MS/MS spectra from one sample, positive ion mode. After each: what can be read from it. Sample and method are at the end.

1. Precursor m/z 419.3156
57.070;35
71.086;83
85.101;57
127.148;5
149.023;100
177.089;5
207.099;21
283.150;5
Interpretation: Candidate ion formulas, none certain: C26H43O4+ (69% of fragment height). Assuming C26H43O4+: main product ions: 149.023 C8H5O3+, 127.148 C9H19+, 85.101 C6H13+, 71.086 C5H11+, 57.070 C4H9+. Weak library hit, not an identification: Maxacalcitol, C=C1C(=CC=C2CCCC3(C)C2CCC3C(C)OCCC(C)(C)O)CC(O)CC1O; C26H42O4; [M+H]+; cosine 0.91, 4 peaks.

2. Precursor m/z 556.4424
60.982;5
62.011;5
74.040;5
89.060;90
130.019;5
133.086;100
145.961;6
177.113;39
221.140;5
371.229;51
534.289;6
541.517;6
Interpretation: Likely Octaethylene glycol monododecyl ether, CCCCCCCCCCCCOCCOCCOCCOCCOCCOCCOCCOCCO or a close isomer (C28H58O9, [M+NH4]+). Class: Organooxygen compounds. (p = 0.74).
Chance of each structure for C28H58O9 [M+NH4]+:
  Octaethylene glycol monododecyl ether, CCCCCCCCCCCCOCCOCCOCCOCCOCCOCCOCCOCCO 74%
  not listed 26%
Annotated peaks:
  89.060 = C4H9O2+
  133.086 = C6H13O3+
  177.113 = C8H17O4+
  371.229 = C16H35O9+

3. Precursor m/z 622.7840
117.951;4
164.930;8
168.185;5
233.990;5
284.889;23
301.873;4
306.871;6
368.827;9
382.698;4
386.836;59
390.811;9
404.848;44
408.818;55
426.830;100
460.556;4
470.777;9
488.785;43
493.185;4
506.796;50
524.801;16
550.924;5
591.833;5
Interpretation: Likely inorganic or metal-containing ion. (p = 0.80).

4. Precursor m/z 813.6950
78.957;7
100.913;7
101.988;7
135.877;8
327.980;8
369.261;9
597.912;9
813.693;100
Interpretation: The ion is C50H94NaO6+. Another ion of the same compound would help confirm this.

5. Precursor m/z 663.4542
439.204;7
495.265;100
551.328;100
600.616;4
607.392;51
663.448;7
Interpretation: Likely Tris(2,4-di-tert-butylphenyl)phosphate, CC(C)(C)c1ccc(OP(=O)(Oc2ccc(C(C)(C)C)cc2C(C)(C)C)Oc2ccc(C(C)(C)C)cc2C(C)(C)C)c(C(C)(C)C)c1 (C42H63O4P, [M+H]+). (p = 0.79).
Chance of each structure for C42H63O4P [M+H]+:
  Tris(2,4-di-tert-butylphenyl)phosphate, CC(C)(C)c1ccc(OP(=O)(Oc2ccc(C(C)(C)C)cc2C(C)(C)C)Oc2ccc(C(C)(C)C)cc2C(C)(C)C)c(C(C)(C)C)c1 79%
  tris(3,5-ditert-butylphenyl) phosphate, CC(C)(C)c1cc(OP(=O)(Oc2cc(C(C)(C)C)cc(C(C)(C)C)c2)Oc2cc(C(C)(C)C)cc(C(C)(C)C)c2)cc(C(C)(C)C)c1 4%
  not listed 17%
Annotated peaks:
  439.204 = C26H32O4P+
  495.265 = C30H40O4P+
  551.328 = C34H48O4P+
  607.392 = C38H56O4P+ (loss of C4H8)
  663.448 = C42H64O4P+ (precursor)

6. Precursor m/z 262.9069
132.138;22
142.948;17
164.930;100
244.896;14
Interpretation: Likely inorganic or metal-containing ion. (p = 0.80).

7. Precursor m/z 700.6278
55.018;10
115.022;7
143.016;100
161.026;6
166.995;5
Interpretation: Best ion formula, uncertain: C42H86NO4S+. Another ion of the same compound would help confirm this. (p = 0.74).
Annotated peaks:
  55.018 = C3H3O+
  115.022 = C5H7OS+
  143.016 = C6H7O2S+
  161.026 = C6H9O3S+

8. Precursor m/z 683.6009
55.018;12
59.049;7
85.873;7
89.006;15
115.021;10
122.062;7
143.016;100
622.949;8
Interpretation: C42H83O4S+; most likely C42H82O4S as [M+H]+. No structure assigned. (p = 0.73).
Chance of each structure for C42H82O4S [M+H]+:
  octadecyl 3-(3-octadecoxy-3-oxopropyl)sulfanylpropanoate, CCCCCCCCCCCCCCCCCCOC(=O)CCSCCC(=O)OCCCCCCCCCCCCCCCCCC 45%
  CC(C)CCCCCCCCCCCCCCCOC(=O)CCSCCC(=O)OCCCCCCCCCCCCCCCC(C)C 4%
  not listed 51%
Annotated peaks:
  55.018 = C3H3O+
  59.049 = C3H7O+
  89.006 = C3H5OS+
  115.021 = C5H7OS+
  143.016 = C6H7O2S+

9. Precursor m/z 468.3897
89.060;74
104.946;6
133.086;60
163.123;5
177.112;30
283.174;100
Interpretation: C24H54NO7+; most likely C24H50O7 as [M+NH4]+. No structure assigned. (p = 0.89).
Chance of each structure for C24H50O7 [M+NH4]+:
  Hexaethylene glycol monododecyl ether, CCCCCCCCCCCCOCCOCCOCCOCCOCCOCCO 15%
  CCCCCCCCCCC(C)OCCOCCOCCOCCOCCOCCO (in silico) 5%
  CCCCCCCC(CCCC)OCCOCCOCCOCCOCCOCCO 4%
  not listed 76%
Annotated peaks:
  283.174 = C12H27O7+

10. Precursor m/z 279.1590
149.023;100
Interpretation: C16H23O4+; most likely C16H22O4 as [M+H]+. No structure assigned. (p = 0.83).
Chance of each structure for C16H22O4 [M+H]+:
  Dibutyl phthalate, CCCCOC(=O)c1ccccc1C(=O)OCCCC 47%
  Octyl hydrogen phthalate, CCCCCCCCOC(=O)c1ccccc1C(=O)O 9%
  Diisobutyl phthalate, CC(C)COC(=O)c1ccccc1C(=O)OCC(C)C 7%
  Butyl isobutyl phthalate, CCCCOC(=O)c1ccccc1C(=O)OCC(C)C 4%
  not listed 33%
Annotated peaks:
  149.023 = C8H5O3+

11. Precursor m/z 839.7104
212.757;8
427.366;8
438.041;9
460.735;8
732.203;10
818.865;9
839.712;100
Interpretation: The ion is C52H96NaO6+. Another ion of the same compound would help confirm this.

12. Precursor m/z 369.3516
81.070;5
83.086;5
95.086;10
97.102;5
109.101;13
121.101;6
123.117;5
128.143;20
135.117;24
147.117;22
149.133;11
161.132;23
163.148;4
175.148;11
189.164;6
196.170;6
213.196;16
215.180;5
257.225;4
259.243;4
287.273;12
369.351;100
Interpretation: [M+H-H2O]+ of C27H46O; a weak lead is Cholesterol, CC(C)CCCC(C)C1CCC2C3CC=C4CC(O)CCC4(C)C3CCC12C or something close to it. Class: Steroids and steroid derivatives. (p = 0.64).
Chance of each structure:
  Cholesterol, CC(C)CCCC(C)C1CCC2C3CC=C4CC(O)CCC4(C)C3CCC12C as [M+H-H2O]+ 25%
  5-beta-cholestan-3-beta,6-beta-diol, CC(C)CCCC(C)C1CCC2C3CC(O)C4CC(O)CCC4(C)C3CCC12C as [M+H-2H2O]+ 7%
  5alpha-Hydroxycholesterol, CC(C)CCCC(C)C1CCC2C3CCC4(O)CC(O)CCC4(C)C3CCC12C as [M+H-2H2O]+ 5%
  CCCCCCC(C)C1CCC2C3CC=C4CC(O)CCC4(C)C3CCC12C as [M+H-H2O]+ 4%
  5beta-cholestane-3alpha,7alpha-diol, CC(C)CCCC(C)C1CCC2C3C(O)CC4CC(O)CCC4(C)C3CCC12C as [M+H-2H2O]+ 4%
  not listed 55%
Annotated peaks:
  81.070 = C6H9+
  83.086 = C6H11+
  95.086 = C7H11+
  97.102 = C7H13+
  109.101 = C8H13+
  121.101 = C9H13+
  123.117 = C9H15+
  135.117 = C10H15+
  147.117 = C11H15+
  149.133 = C11H17+
  161.132 = C12H17+
  163.148 = C12H19+
  175.148 = C13H19+
  189.164 = C14H21+
  215.180 = C16H23+
  257.225 = C19H29+
  259.243 = C19H31+
  287.273 = C21H35+ (loss of C6H10)
  369.351 = C27H45+ (precursor)

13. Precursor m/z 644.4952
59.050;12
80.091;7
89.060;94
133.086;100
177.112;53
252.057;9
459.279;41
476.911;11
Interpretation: C32H70NO11+; most likely C32H66O11 as [M+NH4]+. No structure assigned. (p = 0.88).
Chance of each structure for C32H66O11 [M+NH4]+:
  CCCCCCCCCCCCOCCOCCOCCOCCOCCOCCOCCOCCOCCOCCO 37%
  CC(C)CC(C)CC(CC(C)C)OCCOCCOCCOCCOCCOCCOCCOCCOCCOCCO 6%
  CCCCCCCCCCC(C)OCCOCCOCCOCCOCCOCCOCCOCCOCCOCCO (in silico) 4%
  not listed 53%
Annotated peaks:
  59.050 = C3H7O+
  89.060 = C4H9O2+
  133.086 = C6H13O3+
  177.112 = C8H17O4+
  459.279 = C20H43O11+

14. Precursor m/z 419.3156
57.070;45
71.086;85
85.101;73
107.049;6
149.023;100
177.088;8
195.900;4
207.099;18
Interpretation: Candidate ion formulas, none certain: C26H43O4+ (75% of fragment height). If right, neutral C26H42O4, [M+H]+. Assuming C26H43O4+: assigned ions: 149.023 C8H5O3+, 107.049 C7H7O+, 85.101 C6H13+, 71.086 C5H11+, 57.070 C4H9+. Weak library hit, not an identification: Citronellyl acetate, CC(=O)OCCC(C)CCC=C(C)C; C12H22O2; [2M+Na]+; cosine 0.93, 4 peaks.

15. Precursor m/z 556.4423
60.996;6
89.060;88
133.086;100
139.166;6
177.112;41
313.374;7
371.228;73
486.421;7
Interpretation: Likely Octaethylene glycol monododecyl ether, CCCCCCCCCCCCOCCOCCOCCOCCOCCOCCOCCOCCO or a close isomer (C28H58O9, [M+NH4]+). Class: Organooxygen compounds. (p = 0.75).
Chance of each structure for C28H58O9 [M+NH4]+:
  Octaethylene glycol monododecyl ether, CCCCCCCCCCCCOCCOCCOCCOCCOCCOCCOCCOCCO 75%
  not listed 25%
Annotated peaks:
  89.060 = C4H9O2+
  133.086 = C6H13O3+
  177.112 = C8H17O4+
  371.228 = C16H35O9+

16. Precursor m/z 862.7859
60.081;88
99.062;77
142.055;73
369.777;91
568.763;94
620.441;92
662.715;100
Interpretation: Best ion formula, uncertain: C54H104NO6+. Much of the strong signal is not assigned to this ion.

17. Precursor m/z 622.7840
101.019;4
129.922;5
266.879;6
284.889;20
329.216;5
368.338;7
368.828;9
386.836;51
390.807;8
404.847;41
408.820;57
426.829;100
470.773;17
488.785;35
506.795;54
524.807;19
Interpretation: Likely inorganic or metal-containing ion. (p = 0.80).

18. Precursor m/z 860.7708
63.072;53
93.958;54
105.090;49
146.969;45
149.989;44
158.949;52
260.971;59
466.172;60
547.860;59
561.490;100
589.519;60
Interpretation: The ion is C54H102NO6+. Much of the strong signal is not assigned to this ion.

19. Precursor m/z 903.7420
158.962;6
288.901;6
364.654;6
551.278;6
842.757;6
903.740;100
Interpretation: The ion is C57H100NaO6+. Another ion of the same compound would help confirm this.

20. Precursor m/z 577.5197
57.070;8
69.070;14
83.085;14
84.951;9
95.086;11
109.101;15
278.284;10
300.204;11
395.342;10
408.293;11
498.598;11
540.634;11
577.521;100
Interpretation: Best ion formula, uncertain: C37H69O4+.

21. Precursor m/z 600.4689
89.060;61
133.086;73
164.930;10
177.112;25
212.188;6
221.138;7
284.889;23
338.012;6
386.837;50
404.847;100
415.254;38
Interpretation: Likely Polidocanol, CCCCCCCCCCCCOCCOCCOCCOCCOCCOCCOCCOCCOCCO or a close isomer (C30H62O10, [M+NH4]+). (p = 0.88).
Chance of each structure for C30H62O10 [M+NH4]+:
  Polidocanol, CCCCCCCCCCCCOCCOCCOCCOCCOCCOCCOCCOCCOCCO 88%
  not listed 12%
Annotated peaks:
  89.060 = C4H9O2+
  133.086 = C6H13O3+
  177.112 = C8H17O4+
  221.138 = C10H21O5+
  415.254 = C18H39O10+

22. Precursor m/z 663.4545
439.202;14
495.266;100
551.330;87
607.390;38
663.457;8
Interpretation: Likely Tris(2,4-di-tert-butylphenyl)phosphate, CC(C)(C)c1ccc(OP(=O)(Oc2ccc(C(C)(C)C)cc2C(C)(C)C)Oc2ccc(C(C)(C)C)cc2C(C)(C)C)c(C(C)(C)C)c1 (C42H63O4P, [M+H]+). (p = 0.80).
Chance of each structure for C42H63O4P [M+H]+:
  Tris(2,4-di-tert-butylphenyl)phosphate, CC(C)(C)c1ccc(OP(=O)(Oc2ccc(C(C)(C)C)cc2C(C)(C)C)Oc2ccc(C(C)(C)C)cc2C(C)(C)C)c(C(C)(C)C)c1 80%
  tris(3,5-ditert-butylphenyl) phosphate, CC(C)(C)c1cc(OP(=O)(Oc2cc(C(C)(C)C)cc(C(C)(C)C)c2)Oc2cc(C(C)(C)C)cc(C(C)(C)C)c2)cc(C(C)(C)C)c1 4%
  not listed 16%
Annotated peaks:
  439.202 = C26H32O4P+
  495.266 = C30H40O4P+
  551.330 = C34H48O4P+
  607.390 = C38H56O4P+ (loss of C4H8)
  663.457 = C42H64O4P+ (precursor)

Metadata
Species: Homo sapiens
Instrument: Thermo Q Exactive Orbitrap
Preparation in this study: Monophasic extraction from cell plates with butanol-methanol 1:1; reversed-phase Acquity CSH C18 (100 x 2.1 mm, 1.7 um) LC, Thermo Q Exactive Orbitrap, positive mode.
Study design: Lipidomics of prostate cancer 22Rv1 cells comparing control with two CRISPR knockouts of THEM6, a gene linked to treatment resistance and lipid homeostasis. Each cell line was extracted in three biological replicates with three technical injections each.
Strain: 22Rv1
Extract: butanol-methanol 1:1
Genotype: THEM6 knockout 2 (CRISPR)
Material: prostate cancer cells
Dataset: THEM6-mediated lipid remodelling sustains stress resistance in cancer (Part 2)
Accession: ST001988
